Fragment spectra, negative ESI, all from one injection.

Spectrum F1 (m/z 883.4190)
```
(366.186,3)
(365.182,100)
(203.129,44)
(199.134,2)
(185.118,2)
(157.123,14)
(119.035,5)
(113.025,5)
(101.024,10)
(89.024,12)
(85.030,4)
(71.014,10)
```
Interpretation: By mass alone: 157.123 C9H17O2-, 119.035 C4H7O4-, 113.025 C5H5O3-, 101.024 C4H5O3-, 89.024 C3H5O3-, 71.014 C3H3O2-. Energy setting: 27.5.

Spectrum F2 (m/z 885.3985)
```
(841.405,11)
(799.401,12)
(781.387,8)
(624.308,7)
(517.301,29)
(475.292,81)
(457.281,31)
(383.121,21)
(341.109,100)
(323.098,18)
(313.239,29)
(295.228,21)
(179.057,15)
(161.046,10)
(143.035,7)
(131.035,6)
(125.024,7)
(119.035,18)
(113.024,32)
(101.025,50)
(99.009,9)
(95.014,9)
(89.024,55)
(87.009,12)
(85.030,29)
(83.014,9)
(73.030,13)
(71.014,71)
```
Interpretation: Tentative composition C39H65O22-. Energy setting: 27.5.
Assigned peaks: 71.014 C3H3O2-; 73.030 C3H5O2-; 83.014 C4H3O2-; 85.030 C4H5O2-; 87.009 C3H3O3-; 89.024 C3H5O3-; 95.014 C5H3O2-; 99.009 C4H3O3-; 101.025 C4H5O3-; 113.024 C5H5O3-; 119.035 C4H7O4-; 125.024 C6H5O3-; 131.035 C5H7O4-; 143.035 C6H7O4-; 161.046 C6H9O5-; 179.057 C6H11O6-; 295.228 C18H31O3-; 313.239 C18H33O4-; 323.098 C12H19O10-; 341.109 C12H21O11-; 457.281 C24H41O8-; 475.292 C24H43O9-; 517.301 C26H45O10-; 781.387 C36H61O18-; 841.405 C38H65O20- (loss of CO2)

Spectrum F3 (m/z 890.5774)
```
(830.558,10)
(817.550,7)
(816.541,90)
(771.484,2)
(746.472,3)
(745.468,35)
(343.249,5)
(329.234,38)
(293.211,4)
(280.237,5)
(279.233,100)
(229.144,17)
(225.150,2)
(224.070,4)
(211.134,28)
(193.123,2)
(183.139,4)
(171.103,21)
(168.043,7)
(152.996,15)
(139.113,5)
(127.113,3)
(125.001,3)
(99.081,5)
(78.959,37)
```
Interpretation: Tentatively the lipid PC 36:3;O3 (C44H82NO11P, [M+CH3COO]-). Energy setting: 27.5.
Assigned peaks: 78.959 O3P-; 99.081 C6H11O-; 139.113 C9H15O-; 152.996 C3H6O5P-; 168.043 C4H11NO4P-; 171.103 C9H15O3-; 183.139 C11H19O2-; 211.134 C12H19O3-; 229.144 C12H21O4-; 279.233 C18H31O2-; 329.234 C18H33O5-; 343.249 C19H35O5-; 745.468 C39H70O11P-; 816.541 C43H79NO11P- (loss of C3H6O2)

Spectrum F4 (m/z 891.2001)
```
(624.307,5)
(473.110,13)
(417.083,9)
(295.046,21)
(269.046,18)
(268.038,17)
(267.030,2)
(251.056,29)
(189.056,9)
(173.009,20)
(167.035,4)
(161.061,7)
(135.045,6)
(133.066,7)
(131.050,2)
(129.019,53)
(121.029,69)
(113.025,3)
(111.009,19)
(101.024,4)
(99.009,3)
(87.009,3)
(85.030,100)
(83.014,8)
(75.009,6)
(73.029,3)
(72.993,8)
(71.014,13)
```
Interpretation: By mass alone: 173.009 C6H5O6-, 129.019 C5H5O4-, 111.009 C5H3O3-, 85.030 C4H5O2-, 83.014 C4H3O2-, 75.009 C2H3O3-, 72.993 C2HO3-, 71.014 C3H3O2-. Energy setting: 27.5.

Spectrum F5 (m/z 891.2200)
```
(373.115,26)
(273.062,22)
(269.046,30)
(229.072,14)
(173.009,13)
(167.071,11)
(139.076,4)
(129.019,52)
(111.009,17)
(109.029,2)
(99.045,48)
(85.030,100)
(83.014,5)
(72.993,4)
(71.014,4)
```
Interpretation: Tentative composition C40H43O23-. Energy setting: 27.5.
Assigned peaks: 83.014 C4H3O2-; 85.030 C4H5O2-; 99.045 C5H7O2-; 111.009 C5H3O3-; 129.019 C5H5O4-; 139.076 C8H11O2-; 167.071 C9H11O3-; 173.009 C6H5O6-; 229.072 C10H13O6-; 269.046 C15H9O5-; 273.062 C11H13O8-; 373.115 C16H21O10-

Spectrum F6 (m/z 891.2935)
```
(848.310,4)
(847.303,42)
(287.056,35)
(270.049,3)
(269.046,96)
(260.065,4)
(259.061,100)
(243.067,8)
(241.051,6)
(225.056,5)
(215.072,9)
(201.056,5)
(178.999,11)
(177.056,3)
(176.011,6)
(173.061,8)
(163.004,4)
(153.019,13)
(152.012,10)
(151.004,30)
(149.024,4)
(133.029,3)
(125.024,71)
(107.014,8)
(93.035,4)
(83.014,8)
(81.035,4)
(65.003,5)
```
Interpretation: Mass differences fit CO2 to 847.303. By mass alone: 125.024 C6H5O3-, 83.014 C4H3O2-. Energy setting: 27.5.

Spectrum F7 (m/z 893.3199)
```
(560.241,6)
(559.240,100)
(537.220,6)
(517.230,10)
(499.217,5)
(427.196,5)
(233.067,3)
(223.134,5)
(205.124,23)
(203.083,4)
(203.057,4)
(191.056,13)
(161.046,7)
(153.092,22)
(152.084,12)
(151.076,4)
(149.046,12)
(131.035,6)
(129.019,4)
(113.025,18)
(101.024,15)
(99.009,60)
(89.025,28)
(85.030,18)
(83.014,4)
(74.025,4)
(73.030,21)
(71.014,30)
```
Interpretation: By mass alone: 161.046 C6H9O5-, 153.092 C9H13O2-, 149.046 C5H9O5-, 131.035 C5H7O4-, 113.025 C5H5O3-, 101.024 C4H5O3-, 99.009 C4H3O3-, 89.025 C3H5O3-, 85.030 C4H5O2-, 73.030 C3H5O2-, 71.014 C3H3O2-. Often a marker: 113.025 (hexuronic acid or hexose fragment), 89.025 (lactate); isomers are possible. Energy setting: 27.5.

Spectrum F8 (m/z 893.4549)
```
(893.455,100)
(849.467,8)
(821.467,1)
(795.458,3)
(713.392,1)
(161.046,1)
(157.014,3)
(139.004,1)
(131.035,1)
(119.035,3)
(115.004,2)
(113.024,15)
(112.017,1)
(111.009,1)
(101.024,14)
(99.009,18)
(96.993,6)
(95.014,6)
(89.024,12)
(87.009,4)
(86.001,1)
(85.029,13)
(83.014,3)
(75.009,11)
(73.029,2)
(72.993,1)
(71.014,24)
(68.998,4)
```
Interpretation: C46H69O17-; most likely C46H70O17 as [M-H]-. No structure assigned. Energy setting: 27.5.
Assigned peaks: 68.998 C3HO2-; 71.014 C3H3O2-; 72.993 C2HO3-; 73.029 C3H5O2-; 75.009 C2H3O3-; 83.014 C4H3O2-; 85.029 C4H5O2-; 87.009 C3H3O3-; 89.024 C3H5O3-; 95.014 C5H3O2-; 96.993 C4HO3-; 99.009 C4H3O3-; 101.024 C4H5O3-; 113.024 C5H5O3-; 115.004 C4H3O4-; 119.035 C4H7O4-; 157.014 C6H5O5-; 161.046 C6H9O5-; 893.455 C46H69O17- precursor

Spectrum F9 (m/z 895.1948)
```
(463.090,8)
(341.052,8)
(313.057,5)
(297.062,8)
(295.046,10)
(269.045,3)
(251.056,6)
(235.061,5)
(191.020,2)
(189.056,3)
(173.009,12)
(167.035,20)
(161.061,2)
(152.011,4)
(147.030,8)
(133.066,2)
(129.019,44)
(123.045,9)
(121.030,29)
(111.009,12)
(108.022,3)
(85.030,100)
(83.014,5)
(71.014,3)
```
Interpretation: Tentative composition C42H39O22-. Energy setting: 27.5.
Assigned peaks: 83.014 C4H3O2-; 85.030 C4H5O2-; 111.009 C5H3O3-; 121.030 C7H5O2-; 123.045 C7H7O2-; 129.019 C5H5O4-; 147.030 C5H7O5-; 167.035 C8H7O4-; 173.009 C6H5O6-; 235.061 C12H11O5-; 251.056 C12H11O6-; 295.046 C13H11O8-; 297.062 C13H13O8-; 313.057 C13H13O9-; 341.052 C14H13O10-

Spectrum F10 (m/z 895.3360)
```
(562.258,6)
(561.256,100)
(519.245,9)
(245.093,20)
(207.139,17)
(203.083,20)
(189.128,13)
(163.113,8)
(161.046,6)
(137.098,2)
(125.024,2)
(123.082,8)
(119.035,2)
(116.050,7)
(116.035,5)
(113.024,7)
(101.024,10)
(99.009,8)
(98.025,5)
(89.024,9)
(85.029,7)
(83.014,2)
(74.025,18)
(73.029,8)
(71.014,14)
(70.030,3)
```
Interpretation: By mass alone: 163.113 C11H15O-, 161.046 C6H9O5-, 123.082 C8H11O-, 116.050 C8H6N-, 113.024 C5H5O3-, 101.024 C4H5O3-, 99.009 C4H3O3-, 89.024 C3H5O3-, 85.029 C4H5O2-, 74.025 C2H4NO2-, 73.029 C3H5O2-, 71.014 C3H3O2-. Often a marker: 74.025 (glycinate); isomers are possible. Energy setting: 27.5.

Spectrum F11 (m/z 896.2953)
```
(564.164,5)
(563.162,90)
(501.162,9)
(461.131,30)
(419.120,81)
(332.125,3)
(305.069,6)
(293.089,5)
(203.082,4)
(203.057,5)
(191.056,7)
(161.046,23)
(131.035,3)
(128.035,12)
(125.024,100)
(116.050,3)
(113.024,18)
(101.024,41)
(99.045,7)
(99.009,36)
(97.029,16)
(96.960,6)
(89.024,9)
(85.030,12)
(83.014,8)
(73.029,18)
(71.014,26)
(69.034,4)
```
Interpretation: By mass alone: 128.035 C5H6NO3-, 125.024 C6H5O3-, 113.024 C5H5O3-, 101.024 C4H5O3-, 99.045 C5H7O2-, 99.009 C4H3O3-, 97.029 C5H5O2-, 89.024 C3H5O3-, 85.030 C4H5O2-, 83.014 C4H3O2-, 73.029 C3H5O2-, 71.014 C3H3O2-. Often a marker: 113.024 (hexuronic acid or hexose fragment); isomers are possible. Energy setting: 27.5.

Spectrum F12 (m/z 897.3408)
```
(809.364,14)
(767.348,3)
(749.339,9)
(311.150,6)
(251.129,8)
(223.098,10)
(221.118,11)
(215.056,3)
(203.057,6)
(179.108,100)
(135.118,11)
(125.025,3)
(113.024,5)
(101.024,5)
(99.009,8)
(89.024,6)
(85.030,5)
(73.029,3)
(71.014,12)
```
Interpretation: By mass alone: 135.118 C10H15-, 99.009 C4H3O3-, 89.024 C3H5O3-, 71.014 C3H3O2-. Energy setting: 27.5.

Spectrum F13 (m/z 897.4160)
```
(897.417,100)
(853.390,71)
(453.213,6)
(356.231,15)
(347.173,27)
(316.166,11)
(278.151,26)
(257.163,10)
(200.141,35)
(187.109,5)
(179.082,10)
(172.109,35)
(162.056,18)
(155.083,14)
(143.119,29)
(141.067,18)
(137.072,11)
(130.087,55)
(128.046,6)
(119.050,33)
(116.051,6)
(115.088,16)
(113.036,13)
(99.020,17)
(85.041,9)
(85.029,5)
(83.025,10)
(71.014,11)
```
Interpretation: Tentative composition C46H57N8O11-. Energy setting: 27.5.
Assigned peaks: 71.014 C3H3O2-; 83.025 C3H3N2O-; 85.029 C4H5O2-; 85.041 C3H5N2O-; 99.020 C3H3N2O2-; 113.036 C4H5N2O2-; 115.088 C5H11N2O-; 116.051 C8H6N-; 119.050 C8H7O-; 128.046 C4H6N3O2-; 130.087 C6H12NO2-; 137.072 C7H9N2O-; 141.067 C6H9N2O2-; 143.119 C7H15N2O-; 155.083 C7H11N2O2-; 162.056 C9H8NO2-; 172.109 C7H14N3O2-; 179.082 C9H11N2O2-; 187.109 C8H15N2O3-; 200.141 C9H18N3O2-; 257.163 C11H21N4O3-; 278.151 C14H20N3O3-; 316.166 C17H22N3O3-; 356.231 C16H30N5O4-; 853.390 C44H53N8O10- (loss of C2H4O); 897.417 C46H57N8O11- precursor

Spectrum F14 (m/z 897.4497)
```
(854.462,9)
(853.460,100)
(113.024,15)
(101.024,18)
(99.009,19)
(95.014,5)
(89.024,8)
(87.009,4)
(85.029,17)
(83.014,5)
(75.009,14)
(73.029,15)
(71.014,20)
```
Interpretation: C45H69O18-; most likely C45H70O18 as [M-H]-. No structure assigned. Energy setting: 27.5.
Assigned peaks: 71.014 C3H3O2-; 73.029 C3H5O2-; 75.009 C2H3O3-; 83.014 C4H3O2-; 85.029 C4H5O2-; 87.009 C3H3O3-; 89.024 C3H5O3-; 95.014 C5H3O2-; 99.009 C4H3O3-; 101.024 C4H5O3-; 113.024 C5H5O3-; 853.460 C44H69O16- (loss of CO2)

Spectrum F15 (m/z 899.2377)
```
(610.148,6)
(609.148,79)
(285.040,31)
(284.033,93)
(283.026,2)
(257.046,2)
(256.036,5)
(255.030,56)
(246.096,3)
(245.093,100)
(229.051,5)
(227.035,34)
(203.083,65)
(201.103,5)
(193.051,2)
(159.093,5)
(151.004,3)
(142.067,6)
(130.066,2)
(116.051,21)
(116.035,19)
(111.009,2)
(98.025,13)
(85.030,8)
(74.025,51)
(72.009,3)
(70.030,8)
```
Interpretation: By mass alone: 159.093 C10H11N2-, 142.067 C10H8N-, 116.051 C8H6N-, 116.035 C4H6NO3-, 98.025 C4H4NO2-, 85.030 C4H5O2-, 74.025 C2H4NO2-, 70.030 C3H4NO-. Often a marker: 74.025 (glycinate); isomers are possible. Energy setting: 27.5.

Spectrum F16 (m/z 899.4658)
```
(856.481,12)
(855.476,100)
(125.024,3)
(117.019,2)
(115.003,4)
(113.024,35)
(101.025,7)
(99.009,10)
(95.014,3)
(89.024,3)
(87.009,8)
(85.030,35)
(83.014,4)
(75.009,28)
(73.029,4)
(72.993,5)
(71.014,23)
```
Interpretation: C45H71O18-; most likely C45H72O18 as [M-H]-. No structure assigned. Energy setting: 27.5.
Assigned peaks: 71.014 C3H3O2-; 72.993 C2HO3-; 75.009 C2H3O3-; 85.030 C4H5O2-; 87.009 C3H3O3-; 99.009 C4H3O3-; 101.025 C4H5O3-; 113.024 C5H5O3-; 855.476 C44H71O16- (loss of CO2)

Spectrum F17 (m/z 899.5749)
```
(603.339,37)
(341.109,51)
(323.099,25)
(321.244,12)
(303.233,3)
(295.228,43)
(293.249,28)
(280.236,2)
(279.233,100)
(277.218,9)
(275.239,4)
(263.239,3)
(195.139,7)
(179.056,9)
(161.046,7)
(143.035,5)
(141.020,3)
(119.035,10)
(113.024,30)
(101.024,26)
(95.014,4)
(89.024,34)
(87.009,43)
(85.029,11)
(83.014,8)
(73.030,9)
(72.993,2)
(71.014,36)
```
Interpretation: By mass alone: 161.046 C6H9O5-, 119.035 C4H7O4-, 113.024 C5H5O3-, 101.024 C4H5O3-, 89.024 C3H5O3-, 87.009 C3H3O3-, 85.029 C4H5O2-, 83.014 C4H3O2-, 73.030 C3H5O2-, 71.014 C3H3O2-. Often a marker: 113.024 (hexuronic acid or hexose fragment), 89.024 (lactate); isomers are possible. Energy setting: 27.5.

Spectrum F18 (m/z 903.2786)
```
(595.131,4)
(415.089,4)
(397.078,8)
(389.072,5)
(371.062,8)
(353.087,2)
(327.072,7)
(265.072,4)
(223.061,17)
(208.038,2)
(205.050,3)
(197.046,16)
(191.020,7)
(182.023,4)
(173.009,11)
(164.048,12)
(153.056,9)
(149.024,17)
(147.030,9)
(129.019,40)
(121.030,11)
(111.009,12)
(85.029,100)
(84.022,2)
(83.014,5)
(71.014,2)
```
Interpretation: Tentative composition C39H51O24-. Energy setting: 27.5.
Assigned peaks: 83.014 C4H3O2-; 85.029 C4H5O2-; 111.009 C5H3O3-; 121.030 C7H5O2-; 129.019 C5H5O4-; 147.030 C5H7O5-; 149.024 C8H5O3-; 153.056 C8H9O3-; 164.048 C9H8O3-•; 173.009 C6H5O6-; 191.020 C6H7O7-; 197.046 C9H9O5-; 223.061 C11H11O5-; 327.072 C14H15O9-; 371.062 C15H15O11-; 389.072 C15H17O12-; 397.078 C17H17O11-; 415.089 C17H19O12-; 595.131 C26H27O16-

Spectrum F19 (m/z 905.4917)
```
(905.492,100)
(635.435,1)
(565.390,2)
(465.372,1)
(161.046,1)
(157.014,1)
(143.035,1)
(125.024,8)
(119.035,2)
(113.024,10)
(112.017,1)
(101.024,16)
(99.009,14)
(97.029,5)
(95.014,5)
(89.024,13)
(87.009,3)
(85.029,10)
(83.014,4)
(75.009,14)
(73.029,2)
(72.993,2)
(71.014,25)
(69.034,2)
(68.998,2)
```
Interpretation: Tentative composition C48H73O16-. Energy setting: 27.5.
Assigned peaks: 68.998 C3HO2-; 69.034 C4H5O-; 71.014 C3H3O2-; 72.993 C2HO3-; 73.029 C3H5O2-; 75.009 C2H3O3-; 83.014 C4H3O2-; 85.029 C4H5O2-; 87.009 C3H3O3-; 89.024 C3H5O3-; 95.014 C5H3O2-; 97.029 C5H5O2-; 99.009 C4H3O3-; 101.024 C4H5O3-; 113.024 C5H5O3-; 119.035 C4H7O4-; 125.024 C6H5O3-; 157.014 C6H5O5-; 161.046 C6H9O5-; 565.390 C36H53O5-; 905.492 C48H73O16- precursor

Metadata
Species named by the depositors: Glycine max
MS platform: Q Exactive
Title: Reference metabolome of Glycine max, several tissues, redundant spectra removed
